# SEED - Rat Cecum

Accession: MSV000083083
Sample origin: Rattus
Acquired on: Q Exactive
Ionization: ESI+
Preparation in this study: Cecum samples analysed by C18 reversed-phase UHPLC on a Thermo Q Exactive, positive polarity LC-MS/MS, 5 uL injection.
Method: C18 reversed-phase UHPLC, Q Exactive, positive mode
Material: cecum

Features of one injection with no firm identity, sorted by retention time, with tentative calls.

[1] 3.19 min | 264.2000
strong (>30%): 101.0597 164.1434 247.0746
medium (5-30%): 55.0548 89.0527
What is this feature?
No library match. Formula: undetermined. Low-mass fragments fit 55.0548 C4H7+.

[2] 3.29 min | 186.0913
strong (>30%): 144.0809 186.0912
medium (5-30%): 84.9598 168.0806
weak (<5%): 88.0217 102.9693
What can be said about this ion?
C12H12NO+; most likely C12H11NO as [M+H]+. No structure assigned.
Chance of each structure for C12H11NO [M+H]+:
N-acetyl-2-naphthylamine, CC(=O)Nc1ccc2ccccc2c1 (0.06)
N-naphthalen-1-ylacetamide, CC(=O)Nc1cccc2ccccc12 (0.05)
none of these (0.89)

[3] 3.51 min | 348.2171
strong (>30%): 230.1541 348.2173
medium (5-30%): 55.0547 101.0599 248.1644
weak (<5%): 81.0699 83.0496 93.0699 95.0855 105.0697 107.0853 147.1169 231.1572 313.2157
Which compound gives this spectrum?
Main product ions: 230.1541 C15H20NO+, 101.0599 C5H9O2+. Ion formula probably C20H30NO4+.
Chance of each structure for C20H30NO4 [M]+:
O=C(O)CCCCCCCC=Cc1cccc[n+]1CCCCC(=O)O (in silico) (0.13)
O=C(O)CCCCCCCC=Cc1ccc[n+](CCCCC(=O)O)c1 (in silico) (0.04)
none of these (0.83)

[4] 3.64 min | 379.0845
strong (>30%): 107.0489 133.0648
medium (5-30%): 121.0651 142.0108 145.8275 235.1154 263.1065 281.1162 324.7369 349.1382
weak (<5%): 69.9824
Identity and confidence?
Assigned ions: 281.1162 C18H17O3+, 133.0648 C9H9O+, 121.0651 C8H9O+, 107.0489 C7H7O+. [M+H]+ of C18H18O7S; a weak lead is Enterolactone 3''-sulfate, O=C1OCC(Cc2cccc(OS(=O)(=O)O)c2)C1Cc1cccc(O)c1 or something close to it.
Chance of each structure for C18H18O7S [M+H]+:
Enterolactone 3'-sulfate, O=C1OCC(Cc2cccc(O)c2)C1Cc1cccc(OS(=O)(=O)O)c1 (0.30)
Enterolactone 3''-sulfate, O=C1OCC(Cc2cccc(OS(=O)(=O)O)c2)C1Cc1cccc(O)c1 (0.22)
none of these (0.48)

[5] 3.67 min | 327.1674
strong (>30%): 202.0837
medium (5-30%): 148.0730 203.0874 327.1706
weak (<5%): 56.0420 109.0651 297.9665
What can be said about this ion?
Ion formula probably C17H24N2NaO3+.

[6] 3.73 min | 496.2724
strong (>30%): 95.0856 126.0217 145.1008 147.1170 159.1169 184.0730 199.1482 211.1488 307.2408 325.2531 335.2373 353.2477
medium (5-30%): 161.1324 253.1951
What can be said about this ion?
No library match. Formula candidates: C26H42NO6S+ 0.82. Under C26H42NO6S+: assigned ions: 353.2477 C24H33O2+, 325.2531 C23H33O+.

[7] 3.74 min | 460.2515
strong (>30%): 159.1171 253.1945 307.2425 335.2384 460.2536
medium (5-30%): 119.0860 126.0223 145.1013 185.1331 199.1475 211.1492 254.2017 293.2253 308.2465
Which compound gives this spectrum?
Ion formula probably C26H38NO4S+.
Chance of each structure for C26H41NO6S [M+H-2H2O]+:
CC(C=CC(=O)NCCS(=O)(=O)O)C1CCC2C3C(O)C=C4CC(O)CCC4(C)C3CCC12C (in silico) (0.10)
none of these (0.90)

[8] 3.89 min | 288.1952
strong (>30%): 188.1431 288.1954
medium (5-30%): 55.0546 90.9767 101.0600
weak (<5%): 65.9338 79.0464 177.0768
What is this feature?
Ion formula probably C18H26NO2+. This scan alone may not settle the call.

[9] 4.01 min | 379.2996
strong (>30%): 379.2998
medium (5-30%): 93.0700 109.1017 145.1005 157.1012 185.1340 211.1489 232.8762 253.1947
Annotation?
Fragment formulas: 253.1947 C19H25+, 157.1012 C12H13+, 145.1005 C11H13+, 93.0700 C7H9+. Ion formula probably C27H39O+. Class: Steroids and steroid derivatives.
Chance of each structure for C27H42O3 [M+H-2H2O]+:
delta7-Dafachronic acid, CC(CCCC(C)C1CCC2C3=CCC4CC(=O)CCC4(C)C3CCC21C)C(=O)O (0.30)
CC(CCC(=O)C(C)(C)O)C1CCC2C3=CC=C4CC(O)CCC4(C)C3CCC21C (0.06)
diosgenin, CC1CCC2(OC1)OC1CC3C4CC=C5CC(O)CCC5(C)C4CCC3(C)C1C2C (0.04)
none of these (0.60)

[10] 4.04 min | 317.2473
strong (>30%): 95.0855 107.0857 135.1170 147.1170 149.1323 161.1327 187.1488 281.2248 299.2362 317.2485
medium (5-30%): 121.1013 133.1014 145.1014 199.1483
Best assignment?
Fragment formulas: 299.2362 C21H31O+, 187.1488 C14H19+, 135.1170 C10H15+, 107.0857 C8H11+. C21H33O2+; most likely C21H32O2 as [M+H]+. No structure assigned. Class: Steroids and steroid derivatives.
Chance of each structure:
CC(=O)C1=CCC2C3CCC4CC(O)CCC4(C)C3CCC12C as [M+H]+ (0.23)
CC(=O)C1(O)CCC2C3CCC4CC(O)CCC4(C)C3CCC21C as [M+H-H2O]+ (0.05)
3alpha,12alpha-Dihydroxy-5beta-pregnan-20-one, CC(=O)C1CCC2C3CCC4CC(O)CCC4(C)C3CC(O)C12C as [M+H-H2O]+ (0.03)
none of these (0.69)

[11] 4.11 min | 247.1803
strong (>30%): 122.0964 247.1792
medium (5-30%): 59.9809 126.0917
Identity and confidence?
Fragment formulas: 126.0917 C7H12NO+, 122.0964 C8H12N+. C15H23N2O+; most likely C15H22N2O as [M+H]+. No structure assigned.

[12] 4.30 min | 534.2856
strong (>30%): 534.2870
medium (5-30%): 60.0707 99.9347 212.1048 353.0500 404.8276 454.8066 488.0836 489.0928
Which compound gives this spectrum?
Composition C27H45NNaO6S+; not identified further. This ion alone may not settle the call.

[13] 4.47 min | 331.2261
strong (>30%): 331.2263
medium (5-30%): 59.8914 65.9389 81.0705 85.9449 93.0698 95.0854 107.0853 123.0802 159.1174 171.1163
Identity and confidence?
Tentatively 21-hydroxyprogesterone64-85-7, CC12CCC(=O)C=C1CCC1C2CCC2(C)C(C(=O)CO)CCC12 (C21H30O3, [M+H]+).
Chance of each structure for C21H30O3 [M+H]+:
21-hydroxyprogesterone64-85-7, CC12CCC(=O)C=C1CCC1C2CCC2(C)C(C(=O)CO)CCC12 (0.55)
Bezisterim, C#CC1(O)CCC2C3C(O)C=C4CC(O)CCC4(C)C3CCC21C (0.11)
Trestolone acetate, CC(=O)OC1CCC2C3C(C)CC4=CC(=O)CCC4C3CCC12C (0.08)
CC(=O)C12OC1CC1C3CCC4CC(=O)CCC4(C)C3CCC12C (0.05)
none of these (0.21)

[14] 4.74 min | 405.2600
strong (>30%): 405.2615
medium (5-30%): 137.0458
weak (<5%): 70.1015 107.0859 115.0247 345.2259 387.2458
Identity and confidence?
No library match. Formula: undetermined. Low-mass fragments fit 137.0458 C5H5N4O+, 107.0859 C8H11+.

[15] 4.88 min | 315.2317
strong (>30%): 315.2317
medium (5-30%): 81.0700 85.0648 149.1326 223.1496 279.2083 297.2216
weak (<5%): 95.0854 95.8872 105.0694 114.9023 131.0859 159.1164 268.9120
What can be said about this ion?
Assigned ions: 297.2216 C21H29O+, 149.1326 C11H17+, 85.0648 C5H9O+, 81.0700 C6H9+. Composition C21H31O2+; not identified further.
Chance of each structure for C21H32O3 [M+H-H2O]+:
Alfaxalone, CC(=O)C1CCC2C3CCC4CC(O)CCC4(C)C3C(=O)CC12C (0.30)
17alpha-hydroxypregnenolone, CC(=O)C1(O)CCC2C3CC=C4CC(O)CCC4(C)C3CCC21C (0.04)
none of these (0.66)

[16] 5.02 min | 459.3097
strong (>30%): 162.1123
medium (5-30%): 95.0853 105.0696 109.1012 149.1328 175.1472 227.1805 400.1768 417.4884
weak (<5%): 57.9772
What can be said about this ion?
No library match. Formula: undetermined. Low-mass fragments fit 162.1123 C7H16NO3+, 149.1328 C11H17+, 109.1012 C8H13+, 105.0696 C8H9+, 95.0853 C7H11+.

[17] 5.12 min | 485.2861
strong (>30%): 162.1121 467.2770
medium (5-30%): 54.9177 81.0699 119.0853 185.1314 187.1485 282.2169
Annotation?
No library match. Formula candidates: C24H41N2O8+ 0.65. If right, neutral C24H40N2O8, [M+H]+. Losses from the precursor: H2O to 467.2770. Low-mass fragments fit 119.0853 C9H11+, 81.0699 C6H9+.

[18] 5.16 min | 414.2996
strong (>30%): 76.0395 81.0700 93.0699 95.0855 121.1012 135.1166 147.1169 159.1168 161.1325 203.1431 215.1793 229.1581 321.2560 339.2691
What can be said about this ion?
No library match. Formula: undetermined. Low-mass fragments fit 161.1325 C12H17+, 159.1168 C12H15+, 147.1169 C11H15+, 135.1166 C10H15+, 95.0855 C7H11+, 93.0699 C7H9+, 81.0700 C6H9+, 76.0395 C2H6NO2+.

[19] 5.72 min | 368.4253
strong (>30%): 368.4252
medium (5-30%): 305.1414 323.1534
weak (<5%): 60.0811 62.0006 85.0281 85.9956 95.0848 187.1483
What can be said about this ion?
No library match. Formula: undetermined. Low-mass fragments fit 85.0281 C4H5O2+, 60.0811 C3H10N+.

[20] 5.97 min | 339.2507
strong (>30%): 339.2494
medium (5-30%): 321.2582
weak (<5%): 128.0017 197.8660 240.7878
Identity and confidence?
Ion formula probably C18H36NaO4+.

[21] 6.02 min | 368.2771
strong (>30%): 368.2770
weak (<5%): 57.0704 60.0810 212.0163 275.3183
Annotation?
Ion formula probably C19H39NNaO4+. This ion alone may not settle the call.

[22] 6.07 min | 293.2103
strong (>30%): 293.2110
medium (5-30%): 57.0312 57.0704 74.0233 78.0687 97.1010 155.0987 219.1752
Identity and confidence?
Fragments: 219.1752 C15H23O+, 97.1010 C7H13+, 57.0704 C4H9+. Ion formula probably C18H29O3+.

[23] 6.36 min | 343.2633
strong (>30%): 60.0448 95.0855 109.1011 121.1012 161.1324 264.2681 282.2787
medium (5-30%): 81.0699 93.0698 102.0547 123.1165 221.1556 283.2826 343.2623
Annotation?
Composition C23H35O2+; not identified further.

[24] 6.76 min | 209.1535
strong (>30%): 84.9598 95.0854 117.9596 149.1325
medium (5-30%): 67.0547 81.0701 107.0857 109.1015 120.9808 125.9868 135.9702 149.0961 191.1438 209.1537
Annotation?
Composition C13H21O2+; not identified further.

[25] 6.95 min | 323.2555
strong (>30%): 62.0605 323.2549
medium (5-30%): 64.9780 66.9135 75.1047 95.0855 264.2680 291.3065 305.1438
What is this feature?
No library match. Formula: undetermined. Low-mass fragments fit 95.0855 C7H11+, 62.0605 C2H8NO+.

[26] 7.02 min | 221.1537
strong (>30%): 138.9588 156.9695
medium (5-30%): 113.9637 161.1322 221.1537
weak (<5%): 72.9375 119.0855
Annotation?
Fragments: 161.1322 C12H17+, 119.0855 C9H11+. Ion formula probably C14H21O2+. Some main peaks are unassigned, so the spectrum may be mixed.

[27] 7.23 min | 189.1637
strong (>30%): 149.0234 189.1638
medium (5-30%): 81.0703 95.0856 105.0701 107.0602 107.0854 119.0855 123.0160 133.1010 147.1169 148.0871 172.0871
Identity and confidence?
Composition C14H21+; not identified further.
Chance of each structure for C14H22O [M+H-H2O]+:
C=C(C)C1CCC2(C)CCC(O)C=C2C1 (0.04)
CC1=CC2(C=CC(C)O2)C(C(C)C)CC1 (0.03)
7,7-dimethyl-6-methylidenetricyclo[6.2.1.01,5]undecan-3-ol, C=C1C2CC(O)CC23CCC(C3)C1(C)C (0.03)
none of these (0.90)

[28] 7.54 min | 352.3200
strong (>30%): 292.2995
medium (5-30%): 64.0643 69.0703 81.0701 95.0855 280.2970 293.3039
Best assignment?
Ion formula probably C22H42NO2+.

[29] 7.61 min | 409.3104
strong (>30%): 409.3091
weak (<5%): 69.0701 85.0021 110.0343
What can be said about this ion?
Ion formula probably C28H41O2+. This scan alone may not settle the call.
